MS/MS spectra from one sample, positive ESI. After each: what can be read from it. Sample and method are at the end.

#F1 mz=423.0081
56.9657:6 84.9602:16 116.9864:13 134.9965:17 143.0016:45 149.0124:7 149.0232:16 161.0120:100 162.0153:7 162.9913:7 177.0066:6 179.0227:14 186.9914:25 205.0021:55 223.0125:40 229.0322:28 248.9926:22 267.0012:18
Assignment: Likely metal adduct ion. (p = 0.62). Observed at 4.8 min.

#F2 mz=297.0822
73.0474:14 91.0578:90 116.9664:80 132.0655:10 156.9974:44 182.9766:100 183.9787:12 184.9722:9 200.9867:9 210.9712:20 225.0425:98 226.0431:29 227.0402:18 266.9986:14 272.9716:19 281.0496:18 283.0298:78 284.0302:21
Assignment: Fragments with one fitting formula: 132.0655 C5H10NO3+. Observed at 4.8 min.

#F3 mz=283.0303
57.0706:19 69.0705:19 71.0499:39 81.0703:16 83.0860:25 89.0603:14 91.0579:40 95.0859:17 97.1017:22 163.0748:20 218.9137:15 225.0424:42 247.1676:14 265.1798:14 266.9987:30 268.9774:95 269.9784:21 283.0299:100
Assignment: Fragments with one fitting formula: 81.0703 C6H9+, 71.0499 C4H7O+, 69.0705 C5H9+, 57.0706 C4H9+. Observed at 4.8 min.

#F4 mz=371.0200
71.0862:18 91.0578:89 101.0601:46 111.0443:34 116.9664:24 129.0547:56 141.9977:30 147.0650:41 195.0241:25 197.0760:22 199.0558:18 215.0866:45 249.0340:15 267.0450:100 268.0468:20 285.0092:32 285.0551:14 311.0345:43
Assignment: Fragments with one fitting formula: 129.0547 C6H9O3+, 111.0443 C6H7O2+, 101.0601 C5H9O2+, 71.0862 C5H11+. Observed at 4.8 min.

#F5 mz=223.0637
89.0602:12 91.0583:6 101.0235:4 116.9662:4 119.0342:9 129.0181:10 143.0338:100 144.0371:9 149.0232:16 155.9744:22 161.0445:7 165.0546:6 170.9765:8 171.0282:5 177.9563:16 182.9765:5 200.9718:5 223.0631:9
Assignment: Fragments with one fitting formula: 119.0342 C4H7O4+, 89.0602 C4H9O2+. Observed at 4.8 min.

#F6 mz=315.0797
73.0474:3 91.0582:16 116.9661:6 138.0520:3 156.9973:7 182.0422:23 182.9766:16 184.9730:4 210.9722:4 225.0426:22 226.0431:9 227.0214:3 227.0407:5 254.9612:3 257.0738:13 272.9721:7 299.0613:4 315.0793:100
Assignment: Ion formula C10H16N2NaO8+; adduct and structure open. Another ion of the same compound would help confirm this. Observed at 4.8 min.

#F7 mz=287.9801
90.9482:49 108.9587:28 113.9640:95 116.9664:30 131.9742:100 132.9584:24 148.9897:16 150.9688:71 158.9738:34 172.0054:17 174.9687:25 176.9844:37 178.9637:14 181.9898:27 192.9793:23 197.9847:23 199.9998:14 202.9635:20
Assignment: Likely inorganic or metal-containing ion. (p = 0.80). Observed at 4.9 min.

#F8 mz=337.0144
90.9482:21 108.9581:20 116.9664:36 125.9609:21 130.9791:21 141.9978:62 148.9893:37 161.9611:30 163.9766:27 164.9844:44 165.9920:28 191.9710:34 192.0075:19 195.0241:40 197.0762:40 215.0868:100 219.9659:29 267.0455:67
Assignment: Likely metal adduct ion. (p = 0.65). Observed at 4.9 min.

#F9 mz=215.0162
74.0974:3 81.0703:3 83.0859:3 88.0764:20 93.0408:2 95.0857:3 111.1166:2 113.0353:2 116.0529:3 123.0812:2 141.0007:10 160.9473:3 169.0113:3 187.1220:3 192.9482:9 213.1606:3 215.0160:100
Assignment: Ion formula C6H8NaO7+; adduct and structure open. Another ion of the same compound would help confirm this. Observed at 4.9 min.

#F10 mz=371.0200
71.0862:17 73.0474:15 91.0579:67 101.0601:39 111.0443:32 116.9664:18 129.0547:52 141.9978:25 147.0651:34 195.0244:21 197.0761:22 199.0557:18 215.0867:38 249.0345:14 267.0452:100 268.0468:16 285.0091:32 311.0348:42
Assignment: Fragments with one fitting formula: 129.0547 C6H9O3+, 111.0443 C6H7O2+, 101.0601 C5H9O2+, 71.0862 C5H11+. Observed at 4.9 min.

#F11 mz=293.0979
86.0606:7[C4H8NO+] 88.0398:10[C3H6NO2+] 91.0579:21 114.0552:12[C5H8NO2+] 116.9664:11 132.0656:100[C5H10NO3+] 133.0690:12 156.9974:9 160.0603:96[C6H10NO4+] 161.0639:14 182.9767:17 210.9715:4 225.0426:33 226.0429:6 283.0298:6
Assignment: Likely EDTA, O=C(O)CN(CCN(CC(=O)O)CC(=O)O)CC(=O)O (C10H16N2O8, [M+H]+). Likely class: Carboxylic acids and derivatives. A better scan would help confirm this. (p = 0.88). Observed at 4.9 min.
Structure candidates for C10H16N2O8 [M+H]+, most likely first: EDTA, O=C(O)CN(CCN(CC(=O)O)CC(=O)O)CC(=O)O (88%) | something else (12%)

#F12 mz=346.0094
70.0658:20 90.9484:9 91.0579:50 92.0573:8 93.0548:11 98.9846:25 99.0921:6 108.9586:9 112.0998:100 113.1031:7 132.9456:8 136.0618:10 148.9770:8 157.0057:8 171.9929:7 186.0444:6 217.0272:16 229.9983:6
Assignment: Fragments with one fitting formula: 99.0921 C5H11N2+, 93.0548 C3H9O3+, 70.0658 C4H8N+. Commonly read as 70.0658 (proline immonium), though other structures fit. Observed at 4.9 min.

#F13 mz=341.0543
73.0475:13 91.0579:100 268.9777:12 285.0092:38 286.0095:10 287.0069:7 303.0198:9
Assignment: Formula candidates: C12H13N4O6S+ (score 0.19, explains 51%). Observed at 4.9 min.

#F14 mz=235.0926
55.9353:7 56.0503:16[C3H6N+] 102.0553:100[C4H8NO2+] 103.0133:6[C2H3N2O3+] 113.9639:15 118.0864:7[C5H12NO2+] 131.9742:19 132.0656:29[C5H10NO3+] 132.9872:16 139.9822:6 160.0604:34[C6H10NO4+ (C2H5NO2 lost)] 179.1064:6 189.0868:14[C7H13N2O4+ (CH2O2 lost)] 201.9218:7 203.9377:8 213.9221:13 217.1948:8 235.0929:6[C8H15N2O6+ (precursor)]
Assignment: Ion formula probably C8H15N2O6+. This spectrum alone may not be enough to confirm it. (p = 0.75). Observed at 4.9 min.
Structure candidates for C8H14N2O6 [M+H]+, most likely first: Ethylenediaminetriacetic acid, O=C(O)CNCCN(CC(=O)O)CC(=O)O (50%) | something else (50%)

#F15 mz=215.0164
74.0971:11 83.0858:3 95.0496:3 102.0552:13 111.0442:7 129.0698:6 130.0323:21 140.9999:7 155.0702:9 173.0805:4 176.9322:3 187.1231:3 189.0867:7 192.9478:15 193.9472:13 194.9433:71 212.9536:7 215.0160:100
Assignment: Ion formula C6H8NaO7+; adduct and structure open. Another ion of the same compound would help confirm this. Some main peaks are unassigned, so the spectrum may be mixed. Observed at 5.0 min.

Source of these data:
Sample origin: Theonella swinhoei
MS platform: Q Exactive
Preparation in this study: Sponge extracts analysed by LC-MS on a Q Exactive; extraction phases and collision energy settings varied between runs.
Dataset: Theonella swinhoei (white chemotype)
